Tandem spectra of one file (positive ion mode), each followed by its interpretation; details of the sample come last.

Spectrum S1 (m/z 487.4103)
[69.071,10.40%] (C5H9+)
[135.117,28.10%] (C10H15+)
[152.143,19.60%] (C10H18N+)
[153.127,11.80%] (C10H17O+)
[170.153,8.30%] (C10H20NO+)
[198.149,37.79%] (C11H20NO2+)
[224.165,13.00%] (C13H22NO2+)
[225.149,8.70%] (C13H21O3+)
[242.175,83.50%] (C13H24NO3+)
[487.411,100.00%] (precursor)
Interpretation: Best ion formula, uncertain: C27H55N2O5+. (p = 0.82). Energy setting: 27.5.

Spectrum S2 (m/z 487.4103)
[69.071,9.20%] (C5H9+)
[107.086,7.30%] (C8H11+)
[135.117,25.20%] (C10H15+)
[152.143,20.61%] (C10H18N+)
[153.127,14.70%] (C10H17O+)
[170.154,8.00%] (C10H20NO+)
[198.149,33.69%] (C11H20NO2+)
[224.165,15.30%] (C13H22NO2+)
[242.175,77.39%] (C13H24NO3+)
[487.410,100.00%] (precursor)
Interpretation: Best ion formula, uncertain: C27H55N2O5+. (p = 0.82). Energy setting: 27.5.

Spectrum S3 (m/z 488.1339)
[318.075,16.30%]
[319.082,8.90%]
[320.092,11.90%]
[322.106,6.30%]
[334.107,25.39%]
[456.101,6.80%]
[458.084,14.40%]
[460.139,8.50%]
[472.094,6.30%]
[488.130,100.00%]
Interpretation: Losses from the precursor: CO to 460.139. Energy setting: 27.5.

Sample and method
Source given for the study: Coptis chinensis
MS platform: Q Exactive
Data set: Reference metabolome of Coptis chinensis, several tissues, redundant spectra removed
